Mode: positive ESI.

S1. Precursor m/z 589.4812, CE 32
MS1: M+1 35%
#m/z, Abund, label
589.4823, 9999, precursor
69.0697, 281, C5H9+
111.1172, 195, C8H15+
55.0545, 192, C4H7+
57.0698, 183, C4H9+
80.9480, 179, 
Ion formula probably C35H66NaO5+. Eluted at 1154 s.

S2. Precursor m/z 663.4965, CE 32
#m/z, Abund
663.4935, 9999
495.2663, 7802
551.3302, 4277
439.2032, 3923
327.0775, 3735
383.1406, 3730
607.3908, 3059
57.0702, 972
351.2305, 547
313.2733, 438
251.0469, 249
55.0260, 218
Ion formula probably C41H68NaO5+. A better scan would help confirm this. Much of the strong signal is not assigned to this ion. The spectrum may be mixed. Eluted at 1154 s.

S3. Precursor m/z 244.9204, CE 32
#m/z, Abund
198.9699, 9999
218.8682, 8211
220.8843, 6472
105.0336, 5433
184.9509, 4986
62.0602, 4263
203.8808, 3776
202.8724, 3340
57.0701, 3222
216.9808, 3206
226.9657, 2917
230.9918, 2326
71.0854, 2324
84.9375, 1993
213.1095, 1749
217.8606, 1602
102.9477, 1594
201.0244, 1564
Likely inorganic or metal-containing ion. Estimated probability 0.80. The spectrum may be mixed. Eluted at 1153 s.

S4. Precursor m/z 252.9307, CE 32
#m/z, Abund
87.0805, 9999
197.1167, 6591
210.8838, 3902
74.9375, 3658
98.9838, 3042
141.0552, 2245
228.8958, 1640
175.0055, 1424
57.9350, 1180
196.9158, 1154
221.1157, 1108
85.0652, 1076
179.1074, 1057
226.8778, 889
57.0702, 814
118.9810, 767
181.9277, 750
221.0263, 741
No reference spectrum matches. No formula scored well. Mass differences fit C3H6 to 210.8838. The spectrum may be mixed. Eluted at 1156 s.

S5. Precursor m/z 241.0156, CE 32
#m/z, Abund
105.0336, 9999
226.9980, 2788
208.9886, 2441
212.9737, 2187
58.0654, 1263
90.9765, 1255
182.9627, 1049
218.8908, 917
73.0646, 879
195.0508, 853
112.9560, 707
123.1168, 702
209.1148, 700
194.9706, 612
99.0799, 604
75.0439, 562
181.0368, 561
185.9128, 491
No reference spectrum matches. No formula scored well. The spectrum may be mixed. Eluted at 1154 s.

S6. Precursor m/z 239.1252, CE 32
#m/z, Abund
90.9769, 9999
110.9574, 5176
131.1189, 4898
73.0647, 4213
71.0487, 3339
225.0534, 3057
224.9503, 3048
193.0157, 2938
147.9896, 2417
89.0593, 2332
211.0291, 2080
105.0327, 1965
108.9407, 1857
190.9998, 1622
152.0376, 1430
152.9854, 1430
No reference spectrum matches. No formula scored well. Small ions: 89.0593 C4H9O2+, 73.0647 C4H9O+. Possible markers: 89.0593 (polyethylene glycol unit). The spectrum may be mixed. Eluted at 1151 s.

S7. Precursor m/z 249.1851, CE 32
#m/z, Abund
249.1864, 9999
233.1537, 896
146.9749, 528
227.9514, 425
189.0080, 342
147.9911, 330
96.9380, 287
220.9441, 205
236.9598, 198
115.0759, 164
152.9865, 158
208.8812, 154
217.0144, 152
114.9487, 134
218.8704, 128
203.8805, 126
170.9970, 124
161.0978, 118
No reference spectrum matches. No formula scored well. Small ions: 115.0759 C6H11O2+. The spectrum may be mixed. Eluted at 1154 s.

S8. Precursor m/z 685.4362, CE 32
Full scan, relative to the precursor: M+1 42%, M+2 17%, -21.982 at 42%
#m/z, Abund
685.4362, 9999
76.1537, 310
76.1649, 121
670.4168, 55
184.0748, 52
The ion is C42H63NaO4P+. Another ion of the same compound would help confirm this. Eluted at 1152 s.

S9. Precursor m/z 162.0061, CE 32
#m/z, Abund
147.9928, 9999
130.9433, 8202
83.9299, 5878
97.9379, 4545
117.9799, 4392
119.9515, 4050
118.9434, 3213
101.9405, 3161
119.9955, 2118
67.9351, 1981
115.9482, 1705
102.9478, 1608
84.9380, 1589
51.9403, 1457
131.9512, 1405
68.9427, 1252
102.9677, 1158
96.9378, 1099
Likely inorganic or metal-containing ion. Estimated probability 0.80. The spectrum may be mixed. Eluted at 1150 s.

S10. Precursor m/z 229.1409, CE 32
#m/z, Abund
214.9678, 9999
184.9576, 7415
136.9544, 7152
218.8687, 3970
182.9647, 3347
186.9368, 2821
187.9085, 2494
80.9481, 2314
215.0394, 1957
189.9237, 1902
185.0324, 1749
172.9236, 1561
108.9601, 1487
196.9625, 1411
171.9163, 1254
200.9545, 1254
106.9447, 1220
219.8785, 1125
Likely inorganic or metal-containing ion. Estimated probability 0.80. The spectrum may be mixed. Eluted at 1153 s.

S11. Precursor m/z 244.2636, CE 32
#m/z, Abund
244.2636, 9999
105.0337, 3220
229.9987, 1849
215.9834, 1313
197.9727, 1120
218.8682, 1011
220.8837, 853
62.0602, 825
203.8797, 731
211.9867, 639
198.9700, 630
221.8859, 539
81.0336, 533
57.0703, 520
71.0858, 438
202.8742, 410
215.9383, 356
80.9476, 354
Ion C15H34NO+, likely [M+H]+ of C15H33NO; structure open. The spectrum may be mixed. Eluted at 1152 s.

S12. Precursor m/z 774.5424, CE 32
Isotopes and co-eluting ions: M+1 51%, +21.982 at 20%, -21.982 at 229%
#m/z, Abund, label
164.0085, 9999, C2H8NNaO4P+
120.9663, 8969, 
731.4988, 5497, C41H73NaO7P+ (C2H5N lost)
774.5417, 4834, precursor
633.5218, 3559, C41H70NaO3+
463.2227, 2235, C23H37NaO6P+
307.3004, 1830, C21H39O+
145.9981, 1669, C2H6NNaO3P+
95.0856, 1610, C7H11+
81.0700, 1522, C6H9+
93.0702, 1255, C7H9+
67.0545, 1212, C5H7+
79.0543, 1212, C6H7+
97.0649, 1084, C6H9O+
184.0737, 1069, 
91.0545, 1053, C7H7+
121.1012, 1036, C9H13+
69.0701, 980, C5H9+
Ion formula probably C43H78NNaO7P+. Another ion of the same compound would help confirm this. Estimated probability 0.83. Eluted at 1147 s.

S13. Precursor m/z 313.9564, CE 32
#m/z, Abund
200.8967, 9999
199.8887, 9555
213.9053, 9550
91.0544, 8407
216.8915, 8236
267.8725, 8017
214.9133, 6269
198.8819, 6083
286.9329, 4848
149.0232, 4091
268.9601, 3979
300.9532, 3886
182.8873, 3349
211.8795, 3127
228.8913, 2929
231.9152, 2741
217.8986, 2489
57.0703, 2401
Likely inorganic or metal-containing ion. Estimated probability 0.80. Eluted at 1156 s.

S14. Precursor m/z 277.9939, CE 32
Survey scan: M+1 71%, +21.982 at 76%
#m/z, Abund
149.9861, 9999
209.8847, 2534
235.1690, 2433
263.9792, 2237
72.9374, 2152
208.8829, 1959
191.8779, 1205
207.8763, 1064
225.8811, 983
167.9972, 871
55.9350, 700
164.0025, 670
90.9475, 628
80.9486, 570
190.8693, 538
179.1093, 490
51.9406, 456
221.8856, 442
Likely inorganic or metal-containing ion. Estimated probability 0.80. Eluted at 1150 s.

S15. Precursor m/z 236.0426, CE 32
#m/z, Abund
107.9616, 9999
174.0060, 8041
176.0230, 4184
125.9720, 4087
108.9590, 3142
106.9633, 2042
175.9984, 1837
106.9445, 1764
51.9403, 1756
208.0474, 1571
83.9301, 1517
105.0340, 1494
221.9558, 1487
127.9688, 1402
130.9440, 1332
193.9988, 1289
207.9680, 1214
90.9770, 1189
Likely inorganic or metal-containing ion. Estimated probability 0.80. The spectrum may be mixed. Eluted at 1154 s.

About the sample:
Sample origin: Homo sapiens
Instrument: Thermo Q Exactive HF-X Orbitrap
Run details: birth outcome: Live birth; material: seminal plasma; clinical group: normal semen quality; seminal quality: NSQ
Study: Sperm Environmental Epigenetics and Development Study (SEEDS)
